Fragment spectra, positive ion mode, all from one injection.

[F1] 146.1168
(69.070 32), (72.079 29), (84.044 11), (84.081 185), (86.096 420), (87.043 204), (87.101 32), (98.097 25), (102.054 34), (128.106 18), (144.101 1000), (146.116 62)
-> Ion formula C7H16NO2+; adduct and structure open. RT 0.3 min.

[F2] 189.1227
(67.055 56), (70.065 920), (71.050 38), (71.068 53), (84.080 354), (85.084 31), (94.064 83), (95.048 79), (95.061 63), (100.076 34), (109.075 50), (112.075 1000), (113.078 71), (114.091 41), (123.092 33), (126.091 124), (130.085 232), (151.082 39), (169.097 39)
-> Ion C8H17N2O3+, likely [M+H]+ of C8H16N2O3; structure open. Likely class: Carboxylic acids and derivatives. RT 0.3 min.
Peak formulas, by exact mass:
- m/z 67.055 C5H7+
- m/z 70.065 C4H8N+
- m/z 84.080 C5H10N+
- m/z 94.064 C6H8N+ loss of C2H9NO3
- m/z 95.048 C6H7O+ loss of C2H10N2O2
- m/z 95.061 C5H7N2+ loss of C3H10O3
- m/z 109.075 C6H9N2+ loss of C2H8O3
- m/z 112.075 C6H10NO+ loss of C2H7NO2
- m/z 114.091 C6H12NO+ loss of C2H5NO2
- m/z 126.091 C7H12NO+ loss of CH5NO2
- m/z 130.085 C6H12NO2+ loss of C2H5NO
Chance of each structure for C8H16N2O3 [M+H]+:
- N-alpha-acetyllysine, CC(=O)NC(CCCCN)C(=O)O, p=0.06
- CC(=O)NCCCC(N)CC(=O)O, p=0.05
- not listed, p=0.89

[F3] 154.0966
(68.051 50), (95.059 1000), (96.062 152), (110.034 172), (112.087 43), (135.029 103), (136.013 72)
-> [M+H]+ of C7H11N3O; a weak lead is N-Acetylhistamine, CC(=O)NCCc1c[nH]cn1 or something close to it. RT 0.3 min.
Peak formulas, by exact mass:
- m/z 68.051 C4H6N+ loss of C3H6N2O
- m/z 95.059 C5H7N2+ loss of C2H5NO
- m/z 110.034 C4H4N3O+ loss of C3H8
- m/z 112.087 C5H10N3+ loss of C2H2O
Chance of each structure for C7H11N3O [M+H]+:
- N-Acetylhistamine, CC(=O)NCCc1c[nH]cn1, p=0.47
- not listed, p=0.53

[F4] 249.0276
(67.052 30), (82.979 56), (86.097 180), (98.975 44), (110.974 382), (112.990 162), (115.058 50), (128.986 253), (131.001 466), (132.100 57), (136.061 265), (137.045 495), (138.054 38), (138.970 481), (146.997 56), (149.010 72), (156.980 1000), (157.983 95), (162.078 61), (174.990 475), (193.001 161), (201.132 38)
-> Probably not a sample metabolite as such: calcium adduct ion, CaC7H13O7+. RT 0.4 min.

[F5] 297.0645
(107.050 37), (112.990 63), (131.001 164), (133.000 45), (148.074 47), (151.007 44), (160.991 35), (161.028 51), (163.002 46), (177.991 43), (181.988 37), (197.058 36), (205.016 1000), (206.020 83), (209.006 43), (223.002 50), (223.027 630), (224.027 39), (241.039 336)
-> Candidate ion formulas, none certain: C11H13N4O4S+ (score 0.33, explains 96%). RT 2.7 min.

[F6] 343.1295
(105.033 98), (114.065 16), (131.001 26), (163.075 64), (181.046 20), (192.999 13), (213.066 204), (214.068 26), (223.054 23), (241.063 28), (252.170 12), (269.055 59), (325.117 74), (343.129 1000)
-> Neutral losses: H2O to 325.117. Fragments with one fitting formula: 114.065 C4H8N3O+. RT 2.9 min.

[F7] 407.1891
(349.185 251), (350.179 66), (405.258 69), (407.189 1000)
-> Best ion formula, uncertain: C16H32NaO10+. RT 2.9 min.

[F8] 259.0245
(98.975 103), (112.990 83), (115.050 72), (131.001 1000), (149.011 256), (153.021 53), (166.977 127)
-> Reads as metal adduct ion. RT 4.4 min.

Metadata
Species: Homo sapiens
Instrument: maXis
Study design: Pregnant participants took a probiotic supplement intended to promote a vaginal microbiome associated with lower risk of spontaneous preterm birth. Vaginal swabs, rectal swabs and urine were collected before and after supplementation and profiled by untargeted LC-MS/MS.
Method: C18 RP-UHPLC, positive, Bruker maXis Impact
Treatment: before probiotic supplement
Clinical group: pregnant
Material: vaginal swab
Title: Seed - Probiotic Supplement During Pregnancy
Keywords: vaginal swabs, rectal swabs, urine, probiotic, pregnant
